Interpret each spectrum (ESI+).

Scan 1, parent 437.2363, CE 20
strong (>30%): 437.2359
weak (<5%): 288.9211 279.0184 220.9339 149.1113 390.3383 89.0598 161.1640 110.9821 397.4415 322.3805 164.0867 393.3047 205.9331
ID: The ion is C18H38NaO10+. This ion alone may not settle the call.

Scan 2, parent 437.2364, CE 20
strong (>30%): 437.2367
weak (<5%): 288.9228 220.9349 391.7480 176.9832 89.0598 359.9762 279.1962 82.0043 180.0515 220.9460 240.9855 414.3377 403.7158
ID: The ion is C18H38NaO10+. This ion alone may not settle the call.

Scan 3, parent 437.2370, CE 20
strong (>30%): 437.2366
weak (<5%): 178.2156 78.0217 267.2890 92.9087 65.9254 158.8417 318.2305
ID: The ion is C18H38NaO10+. This ion alone may not settle the call.

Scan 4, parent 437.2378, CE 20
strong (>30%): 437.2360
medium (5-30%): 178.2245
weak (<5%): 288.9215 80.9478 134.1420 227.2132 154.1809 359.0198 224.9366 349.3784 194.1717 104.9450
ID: Best ion formula, uncertain: C18H38NaO10+. This ion alone may not settle the call.

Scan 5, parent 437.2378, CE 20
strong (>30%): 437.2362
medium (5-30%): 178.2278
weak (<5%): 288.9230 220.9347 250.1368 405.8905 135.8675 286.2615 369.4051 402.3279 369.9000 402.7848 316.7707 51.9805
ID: Best ion formula, uncertain: C18H38NaO10+. This ion alone may not settle the call.

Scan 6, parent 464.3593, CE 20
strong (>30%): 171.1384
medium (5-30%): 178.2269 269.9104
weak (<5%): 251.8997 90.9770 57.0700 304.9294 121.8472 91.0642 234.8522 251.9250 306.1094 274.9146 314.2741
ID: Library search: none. Candidate ion formulas, none certain: C24H50NO7+, score 0.17. Fragments with one fitting formula: 171.1384 C10H19O2+.

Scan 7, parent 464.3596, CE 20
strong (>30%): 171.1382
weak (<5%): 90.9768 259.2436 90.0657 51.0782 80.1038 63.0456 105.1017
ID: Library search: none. Candidate ion formulas, none certain: C24H50NO7+, score 0.19. Fragments with one fitting formula: 171.1382 C10H19O2+.

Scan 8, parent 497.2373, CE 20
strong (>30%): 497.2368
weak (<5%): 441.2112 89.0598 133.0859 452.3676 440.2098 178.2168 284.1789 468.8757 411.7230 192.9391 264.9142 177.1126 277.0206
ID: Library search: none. Formula: undetermined. Fragments with one fitting formula: 133.0859 C6H13O3+, 89.0598 C4H9O2+. Commonly read as 133.0859 (polyethylene glycol unit), 89.0598 (polyethylene glycol unit), though other structures fit.

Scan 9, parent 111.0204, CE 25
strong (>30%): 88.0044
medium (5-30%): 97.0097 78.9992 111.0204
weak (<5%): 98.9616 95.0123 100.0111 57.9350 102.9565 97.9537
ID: Likely inorganic or metal-containing ion. This scan alone may not settle the call. Estimated probability 0.78.

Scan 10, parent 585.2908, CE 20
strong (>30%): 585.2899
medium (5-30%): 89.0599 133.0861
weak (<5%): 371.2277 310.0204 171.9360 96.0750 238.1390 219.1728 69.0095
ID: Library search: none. Formula: undetermined. Fragments with one fitting formula: 133.0861 C6H13O3+, 89.0599 C4H9O2+. Commonly read as 133.0861 (polyethylene glycol unit), 89.0599 (polyethylene glycol unit), though other structures fit.

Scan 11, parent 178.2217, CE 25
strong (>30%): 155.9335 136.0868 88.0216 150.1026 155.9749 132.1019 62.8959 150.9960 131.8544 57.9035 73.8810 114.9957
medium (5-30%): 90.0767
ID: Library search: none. Formula: undetermined.

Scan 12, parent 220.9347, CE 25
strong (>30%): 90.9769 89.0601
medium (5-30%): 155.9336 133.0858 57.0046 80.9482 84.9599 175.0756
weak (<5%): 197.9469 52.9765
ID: Likely inorganic or metal-containing ion. This scan alone may not settle the call. Estimated probability 0.78.

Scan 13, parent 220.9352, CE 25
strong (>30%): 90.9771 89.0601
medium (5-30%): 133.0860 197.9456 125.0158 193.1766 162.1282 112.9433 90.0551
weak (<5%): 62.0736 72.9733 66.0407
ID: Likely inorganic or metal-containing ion. This scan alone may not settle the call. Estimated probability 0.78.

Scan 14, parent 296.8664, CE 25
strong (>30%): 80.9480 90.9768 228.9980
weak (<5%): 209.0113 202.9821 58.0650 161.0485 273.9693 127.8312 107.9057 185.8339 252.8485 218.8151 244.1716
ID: Likely inorganic or metal-containing ion. Estimated probability 0.80.

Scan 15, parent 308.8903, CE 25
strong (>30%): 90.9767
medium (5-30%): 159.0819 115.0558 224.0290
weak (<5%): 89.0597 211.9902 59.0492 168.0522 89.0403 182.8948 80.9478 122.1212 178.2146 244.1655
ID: Likely inorganic or metal-containing ion. This scan alone may not settle the call. Estimated probability 0.78.

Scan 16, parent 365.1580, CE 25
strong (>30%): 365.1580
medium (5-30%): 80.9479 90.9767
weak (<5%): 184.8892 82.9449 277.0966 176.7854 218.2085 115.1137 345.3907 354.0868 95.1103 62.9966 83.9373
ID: Best ion formula, uncertain: C14H30KO8+. This ion alone may not settle the call.

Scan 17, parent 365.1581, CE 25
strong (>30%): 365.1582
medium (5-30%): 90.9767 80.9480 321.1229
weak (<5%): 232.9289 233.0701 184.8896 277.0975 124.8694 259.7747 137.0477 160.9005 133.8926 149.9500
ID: Best ion formula, uncertain: C14H30KO8+. This ion alone may not settle the call.

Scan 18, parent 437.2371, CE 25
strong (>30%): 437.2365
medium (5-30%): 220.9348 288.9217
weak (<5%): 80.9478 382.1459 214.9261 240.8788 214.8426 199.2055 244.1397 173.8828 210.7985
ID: The ion is C18H38NaO10+. This ion alone may not settle the call.

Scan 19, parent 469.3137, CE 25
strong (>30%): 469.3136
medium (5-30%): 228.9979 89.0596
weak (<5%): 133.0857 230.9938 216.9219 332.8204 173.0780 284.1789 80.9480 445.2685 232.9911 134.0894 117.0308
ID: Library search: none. Formula: undetermined. Fragments with one fitting formula: 133.0857 C6H13O3+, 89.0596 C4H9O2+. Commonly read as 133.0857 (polyethylene glycol unit), 89.0596 (polyethylene glycol unit), though other structures fit.

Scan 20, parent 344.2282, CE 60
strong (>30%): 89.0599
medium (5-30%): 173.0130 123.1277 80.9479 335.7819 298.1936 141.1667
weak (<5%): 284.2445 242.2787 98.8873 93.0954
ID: Tentatively heptaethylene glycol, OCCOCCOCCOCCOCCOCCOCCO (C14H30O8, [M+NH4]+). Likely class: Organooxygen compounds. This scan alone may not settle the call. Estimated probability 0.66.
Annotated peaks: 89.0599 = C4H9O2+
Possible structures for C14H30O8 [M+NH4]+ (probability): 0.66 heptaethylene glycol, OCCOCCOCCOCCOCCOCCOCCO | 0.34 not listed

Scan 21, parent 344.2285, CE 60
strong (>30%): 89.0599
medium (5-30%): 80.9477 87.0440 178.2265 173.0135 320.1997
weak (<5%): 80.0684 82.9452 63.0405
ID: Tentatively heptaethylene glycol, OCCOCCOCCOCCOCCOCCOCCO (C14H30O8, [M+NH4]+). Likely class: Organooxygen compounds. This scan alone may not settle the call. Estimated probability 0.66.
Annotated peaks: 87.0440 = C4H7O2+ | 89.0599 = C4H9O2+
Possible structures for C14H30O8 [M+NH4]+ (probability): 0.66 heptaethylene glycol, OCCOCCOCCOCCOCCOCCOCCO | 0.34 not listed

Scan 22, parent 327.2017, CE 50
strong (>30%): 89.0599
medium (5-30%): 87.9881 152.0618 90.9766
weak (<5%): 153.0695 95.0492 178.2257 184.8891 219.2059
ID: Tentatively heptaethylene glycol, OCCOCCOCCOCCOCCOCCOCCO (C14H30O8, [M+H]+). Likely class: Organooxygen compounds. Estimated probability 0.64.
Annotated peaks: 89.0599 = C4H9O2+ | 95.0492 = C6H7O+ | 153.0695 = C12H9+
Possible structures for C14H30O8 [M+H]+ (probability): 0.64 heptaethylene glycol, OCCOCCOCCOCCOCCOCCOCCO | 0.36 not listed

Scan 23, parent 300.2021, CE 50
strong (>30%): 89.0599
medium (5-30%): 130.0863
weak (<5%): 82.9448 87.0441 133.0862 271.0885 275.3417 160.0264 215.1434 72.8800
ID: Likely Hexaethylene glycol, OCCOCCOCCOCCOCCOCCO (C12H26O7, [M+NH4]+). Likely class: Organooxygen compounds. Estimated probability 0.88.
Annotated peaks: 89.0599 = C4H9O2+ from *CCOCCO
Possible structures for C12H26O7 [M+NH4]+ (probability): 0.88 Hexaethylene glycol, OCCOCCOCCOCCOCCOCCO | 0.12 not listed

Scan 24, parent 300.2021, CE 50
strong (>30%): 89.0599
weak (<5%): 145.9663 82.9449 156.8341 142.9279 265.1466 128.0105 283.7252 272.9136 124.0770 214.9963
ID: Likely Hexaethylene glycol, OCCOCCOCCOCCOCCOCCO (C12H26O7, [M+NH4]+). Likely class: Organooxygen compounds. This scan alone may not settle the call. Estimated probability 0.83.
Annotated peaks: 89.0599 = C4H9O2+ from *CCOCCO
Possible structures for C12H26O7 [M+NH4]+ (probability): 0.83 Hexaethylene glycol, OCCOCCOCCOCCOCCOCCO | 0.17 not listed

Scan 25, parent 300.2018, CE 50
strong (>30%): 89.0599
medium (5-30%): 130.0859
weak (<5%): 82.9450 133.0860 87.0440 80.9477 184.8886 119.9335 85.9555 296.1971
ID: Likely Hexaethylene glycol, OCCOCCOCCOCCOCCOCCO (C12H26O7, [M+NH4]+). Likely class: Organooxygen compounds. Estimated probability 0.88.
Annotated peaks: 89.0599 = C4H9O2+ from *CCOCCO | 133.0860 = C6H13O3+ from *CCOCCOCCO
Possible structures for C12H26O7 [M+NH4]+ (probability): 0.88 Hexaethylene glycol, OCCOCCOCCOCCOCCOCCO | 0.12 not listed

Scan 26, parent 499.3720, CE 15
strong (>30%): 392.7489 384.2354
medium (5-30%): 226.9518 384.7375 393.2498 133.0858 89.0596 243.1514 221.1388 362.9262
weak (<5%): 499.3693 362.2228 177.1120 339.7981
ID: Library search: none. Formula: undetermined. Fragments with one fitting formula: 133.0858 C6H13O3+, 89.0596 C4H9O2+.

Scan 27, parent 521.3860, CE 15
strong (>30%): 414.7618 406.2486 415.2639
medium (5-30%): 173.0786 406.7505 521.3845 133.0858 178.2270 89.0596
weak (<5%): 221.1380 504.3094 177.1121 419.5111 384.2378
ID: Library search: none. Formula: undetermined. Fragments with one fitting formula: 133.0858 C6H13O3+, 89.0596 C4H9O2+.

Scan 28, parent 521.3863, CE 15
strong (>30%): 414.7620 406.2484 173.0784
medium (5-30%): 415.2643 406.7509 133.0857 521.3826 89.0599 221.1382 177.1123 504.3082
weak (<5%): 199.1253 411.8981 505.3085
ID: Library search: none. Formula: undetermined. Fragments with one fitting formula: 133.0857 C6H13O3+, 89.0599 C4H9O2+.

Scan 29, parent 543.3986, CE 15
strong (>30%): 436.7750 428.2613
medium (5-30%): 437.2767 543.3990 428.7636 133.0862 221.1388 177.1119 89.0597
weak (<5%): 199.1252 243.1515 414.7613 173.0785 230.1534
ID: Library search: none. Formula: undetermined. Fragments with one fitting formula: 133.0862 C6H13O3+, 89.0597 C4H9O2+.

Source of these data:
Study organism: Homo sapiens
Title: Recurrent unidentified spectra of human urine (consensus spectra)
